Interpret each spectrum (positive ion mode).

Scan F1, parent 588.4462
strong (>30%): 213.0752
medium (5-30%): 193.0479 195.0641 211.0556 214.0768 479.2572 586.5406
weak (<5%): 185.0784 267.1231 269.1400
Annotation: Ion formula probably C32H62NO8+. This ion alone may not settle the call. Estimated probability 0.59. Retention time: 9.6 min.
Peak assignments: 267.1231: C14H19O5+ | 213.0752: C10H13O5+ | 195.0641: C10H11O4+

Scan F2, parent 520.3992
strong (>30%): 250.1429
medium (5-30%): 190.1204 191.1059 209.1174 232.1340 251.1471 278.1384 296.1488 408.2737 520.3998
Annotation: Ion formula probably C31H54NO5+. A better scan would help confirm this. Estimated probability 0.74. Retention time: 9.7 min.
Peak assignments: 520.3998: C31H54NO5+ precursor | 408.2737: C23H38NO5+ | 296.1488: C15H22NO5+ | 278.1384: C15H20NO4+ | 250.1429: C14H20NO3+ | 232.1340: C14H18NO2+ | 209.1174: C12H17O3+ | 191.1059: C12H15O2+

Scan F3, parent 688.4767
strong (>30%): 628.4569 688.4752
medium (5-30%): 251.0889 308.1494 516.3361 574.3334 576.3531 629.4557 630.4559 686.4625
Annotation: Ion formula probably C38H67NNaO8+. A better scan would help confirm this. Estimated probability 0.73. Retention time: 9.7 min.
Peak assignments: 688.4752: C38H67NNaO8+ precursor | 574.3334: C30H49NNaO8+ | 308.1494: C16H22NO5+ | 251.0889: C11H16NaO5+

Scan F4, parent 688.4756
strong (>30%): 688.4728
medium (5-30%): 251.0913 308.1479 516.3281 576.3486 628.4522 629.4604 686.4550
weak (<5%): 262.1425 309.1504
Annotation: Ion formula probably C38H67NNaO8+. A better scan would help confirm this. Estimated probability 0.78. Retention time: 9.7 min.
Peak assignments: 688.4728: C38H67NNaO8+ precursor | 629.4604: C36H64NNaO6+• | 628.4522: C36H63NNaO6+ | 576.3486: C30H51NNaO8+ | 516.3281: C28H47NNaO6+ | 262.1425: C15H20NO3+ | 251.0913: C13H15O5+

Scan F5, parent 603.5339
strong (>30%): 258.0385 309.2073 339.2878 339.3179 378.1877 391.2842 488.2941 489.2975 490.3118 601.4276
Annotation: Ion formula probably C39H71O4+. Retention time: 9.9 min.

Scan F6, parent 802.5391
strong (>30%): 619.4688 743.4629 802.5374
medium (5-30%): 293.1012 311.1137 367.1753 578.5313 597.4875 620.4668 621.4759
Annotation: Tentatively the lipid PC 36:5 (C44H78NO8P, [M+Na]+). A better scan would help confirm this. Estimated probability 0.69. Retention time: 10.0 min.
Peak assignments: 802.5374: C44H78NNaO8P+ precursor | 743.4629: C41H69NaO8P+ | 578.5313: C40H68NO+

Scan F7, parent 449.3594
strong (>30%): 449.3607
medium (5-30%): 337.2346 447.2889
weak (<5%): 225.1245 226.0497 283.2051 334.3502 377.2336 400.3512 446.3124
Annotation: Ion formula probably C26H50NaO4+. Retention time: 10.1 min.

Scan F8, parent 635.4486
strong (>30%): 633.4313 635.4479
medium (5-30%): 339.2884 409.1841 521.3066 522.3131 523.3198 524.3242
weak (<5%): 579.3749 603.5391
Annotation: Ion formula probably C35H64NaO8+. This ion alone may not settle the call. Retention time: 10.2 min.

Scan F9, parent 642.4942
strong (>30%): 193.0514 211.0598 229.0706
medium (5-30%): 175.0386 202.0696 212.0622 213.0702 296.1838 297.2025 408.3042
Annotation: Ion formula probably C36H68NO8+. This ion alone may not settle the call. Estimated probability 0.50. Retention time: 10.3 min.
Peak assignments: 229.0706: C10H13O6+ | 213.0702: C17H9+ | 211.0598: C10H11O5+ | 193.0514: C13H7NO+• | 175.0386: C10H7O3+

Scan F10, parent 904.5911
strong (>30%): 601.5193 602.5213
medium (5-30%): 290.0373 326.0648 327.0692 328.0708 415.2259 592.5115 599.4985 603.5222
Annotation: Probably PI 38:4, C47H83O13P, as [M+NH4]+. Estimated probability 0.74. Retention time: 10.3 min.
Peak assignments: 601.5193: C39H69O4+ | 592.5115: C33H70NO7+

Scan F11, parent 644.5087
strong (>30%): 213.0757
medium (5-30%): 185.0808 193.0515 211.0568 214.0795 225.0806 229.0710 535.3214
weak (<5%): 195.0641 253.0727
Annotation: Ion formula probably C36H70NO8+. A better scan would help confirm this. Estimated probability 0.69. Retention time: 10.3 min.
Peak assignments: 229.0710: C10H13O6+ | 213.0757: C10H13O5+ | 195.0641: C10H11O4+ | 185.0808: C9H13O4+

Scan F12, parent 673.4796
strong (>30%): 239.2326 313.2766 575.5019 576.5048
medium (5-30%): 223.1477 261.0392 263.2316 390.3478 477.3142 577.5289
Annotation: Likely formula C37H69O8P ([M+H]+, ion C37H70O8P+). Retention time: 10.3 min.

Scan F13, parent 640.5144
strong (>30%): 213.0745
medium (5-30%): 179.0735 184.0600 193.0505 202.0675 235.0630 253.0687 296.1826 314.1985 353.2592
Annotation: Ion formula probably C37H70NO7+. Estimated probability 0.85. Retention time: 10.3 min.
Peak assignments: 213.0745: C10H13O5+ | 184.0600: C8H10NO4+ | 179.0735: C13H9N+•
Structure candidates for C37H66O7 [M+NH4]+, most likely first: Bullatacin, CCCCCCCCCCC(O)C1CCC(C2CCC(C(O)CCCCCCCCCCC(O)CC3=CC(C)OC3=O)O2)O1 (0.08) | Squamocin, CCCCCCC(O)CCCC(O)C1CCC(C2CCC(C(O)CCCCCCCCCCCCC3=CC(C)OC3=O)O2)O1 (0.04) | not listed (0.88)

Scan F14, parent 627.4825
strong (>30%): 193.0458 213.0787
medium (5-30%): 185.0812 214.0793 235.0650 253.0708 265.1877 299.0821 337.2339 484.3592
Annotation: Ion formula probably C36H67O8+. This ion alone may not settle the call. Some main peaks are unassigned, so the spectrum may be mixed. Retention time: 10.3 min.

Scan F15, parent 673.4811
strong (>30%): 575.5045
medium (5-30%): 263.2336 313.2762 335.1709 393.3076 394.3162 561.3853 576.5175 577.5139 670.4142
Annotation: Composition C37H70O8P+; not identified further. A better scan would help confirm this. Retention time: 10.3 min.

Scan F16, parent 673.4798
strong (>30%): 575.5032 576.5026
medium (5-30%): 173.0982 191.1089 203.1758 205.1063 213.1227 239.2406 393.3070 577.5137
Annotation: Likely formula C37H69O8P ([M+H]+, ion C37H70O8P+). Some main peaks are unassigned, so the spectrum may be mixed. Retention time: 10.4 min.

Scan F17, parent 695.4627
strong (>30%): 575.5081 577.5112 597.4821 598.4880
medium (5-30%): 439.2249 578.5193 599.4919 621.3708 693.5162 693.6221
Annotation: Ion formula probably C37H69NaO8P+. A better scan would help confirm this. Some main peaks are unassigned, so the spectrum may be mixed. Retention time: 10.4 min.

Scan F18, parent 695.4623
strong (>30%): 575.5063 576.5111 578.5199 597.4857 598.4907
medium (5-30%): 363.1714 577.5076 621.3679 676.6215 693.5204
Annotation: Probably PA 34:2, C37H69O8P, as [M+Na]+. Retention time: 10.4 min.

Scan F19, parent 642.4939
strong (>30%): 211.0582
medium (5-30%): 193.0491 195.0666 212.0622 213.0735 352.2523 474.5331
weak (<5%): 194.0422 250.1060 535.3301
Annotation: Ion formula probably C36H68NO8+. This ion alone may not settle the call. Retention time: 10.4 min.

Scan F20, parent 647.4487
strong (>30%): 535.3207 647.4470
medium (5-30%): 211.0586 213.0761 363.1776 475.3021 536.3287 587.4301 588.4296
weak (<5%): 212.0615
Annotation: Ion formula probably C36H64NaO8+. A better scan would help confirm this. Retention time: 10.4 min.

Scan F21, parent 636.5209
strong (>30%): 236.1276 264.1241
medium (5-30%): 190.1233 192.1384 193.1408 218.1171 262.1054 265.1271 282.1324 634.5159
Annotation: Ion formula probably C38H70NO6+. A better scan would help confirm this. Estimated probability 0.76. Retention time: 10.5 min.
Peak assignments: 282.1324: C14H20NO5+ | 264.1241: C14H18NO4+ | 236.1276: C13H18NO3+ | 218.1171: C13H16NO2+ | 192.1384: C12H18NO+ | 190.1233: C12H16NO+

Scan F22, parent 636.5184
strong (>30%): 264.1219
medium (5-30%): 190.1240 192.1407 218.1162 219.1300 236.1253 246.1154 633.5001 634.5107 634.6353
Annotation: Ion formula probably C38H70NO6+. A better scan would help confirm this. Estimated probability 0.76. Retention time: 10.5 min.
Peak assignments: 264.1219: C14H18NO4+

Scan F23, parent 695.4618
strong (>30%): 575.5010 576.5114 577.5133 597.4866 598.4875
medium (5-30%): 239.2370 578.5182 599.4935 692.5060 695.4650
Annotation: Probably PA 34:2, C37H69O8P, as [M+Na]+. Estimated probability 0.80. Retention time: 10.5 min.
Peak assignments: 695.4650: C37H69NaO8P+ precursor | 597.4866: C37H66NaO4+ | 575.5010: C35H68NaO4+ | 239.2370: C16H31O+

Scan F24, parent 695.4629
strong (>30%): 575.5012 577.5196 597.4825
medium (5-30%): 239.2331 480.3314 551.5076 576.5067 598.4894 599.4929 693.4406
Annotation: Likely formula C37H69O8P ([M+Na]+, ion C37H69NaO8P+). Estimated probability 0.84. Retention time: 10.6 min.
Peak assignments: 597.4825: C37H66NaO4+ | 575.5012: C35H68NaO4+

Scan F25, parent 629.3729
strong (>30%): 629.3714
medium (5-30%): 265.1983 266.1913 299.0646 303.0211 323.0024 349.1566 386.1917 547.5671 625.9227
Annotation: Ion formula probably C38H55NaO4P+. This ion alone may not settle the call. Retention time: 10.6 min.

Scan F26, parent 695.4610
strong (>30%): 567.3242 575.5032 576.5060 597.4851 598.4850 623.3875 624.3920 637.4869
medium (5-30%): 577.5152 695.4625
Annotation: Likely formula C37H69O8P ([M+Na]+, ion C37H69NaO8P+). Retention time: 10.7 min.

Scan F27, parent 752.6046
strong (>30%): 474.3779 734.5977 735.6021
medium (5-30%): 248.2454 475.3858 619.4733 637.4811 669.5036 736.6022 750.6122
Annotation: Ion formula probably C44H82NO8+. A better scan would help confirm this. Retention time: 10.7 min.

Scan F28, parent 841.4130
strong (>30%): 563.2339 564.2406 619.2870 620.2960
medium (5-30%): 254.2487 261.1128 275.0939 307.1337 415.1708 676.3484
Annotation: Ion formula probably C49H61O12+. A better scan would help confirm this. Retention time: 10.7 min.

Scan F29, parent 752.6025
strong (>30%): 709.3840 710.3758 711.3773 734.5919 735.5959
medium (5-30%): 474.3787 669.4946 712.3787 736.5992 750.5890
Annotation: Ion formula probably C44H82NO8+. Some main peaks are unassigned, so the spectrum may be mixed. Retention time: 11.0 min.

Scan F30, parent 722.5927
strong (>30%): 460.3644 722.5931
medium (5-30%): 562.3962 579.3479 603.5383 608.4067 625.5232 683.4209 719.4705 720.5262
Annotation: Ion formula probably C43H80NO7+. This ion alone may not settle the call. Retention time: 11.1 min.

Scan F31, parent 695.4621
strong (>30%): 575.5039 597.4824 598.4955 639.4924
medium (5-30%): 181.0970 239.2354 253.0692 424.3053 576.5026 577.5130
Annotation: Probably PA 34:2, C37H69O8P, as [M+Na]+. Retention time: 11.2 min.

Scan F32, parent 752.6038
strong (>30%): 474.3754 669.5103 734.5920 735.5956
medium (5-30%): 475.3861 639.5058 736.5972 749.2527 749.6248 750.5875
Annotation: Tentatively the lipid HexCer 38:2;O3 (C44H83NO9, [M+H-H2O]+). Retention time: 11.2 min.

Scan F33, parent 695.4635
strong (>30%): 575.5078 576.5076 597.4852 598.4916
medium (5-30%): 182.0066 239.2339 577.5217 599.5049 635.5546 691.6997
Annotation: Ion formula probably C39H68O8P+. Retention time: 11.4 min.

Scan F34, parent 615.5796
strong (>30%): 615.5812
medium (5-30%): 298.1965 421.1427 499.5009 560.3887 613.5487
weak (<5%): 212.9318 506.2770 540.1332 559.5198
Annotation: Composition C38H76N2NaO2+; not identified further. This ion alone may not settle the call. Retention time: 11.6 min.

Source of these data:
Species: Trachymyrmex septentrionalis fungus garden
Mass spectrometer: maXis
Study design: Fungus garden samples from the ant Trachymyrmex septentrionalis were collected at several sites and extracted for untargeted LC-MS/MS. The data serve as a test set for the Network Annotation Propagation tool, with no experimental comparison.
Method: C18 reversed phase, ESI, maXis Q-TOF
Extract: dichloromethane/methanol
Material: fungus garden
Title: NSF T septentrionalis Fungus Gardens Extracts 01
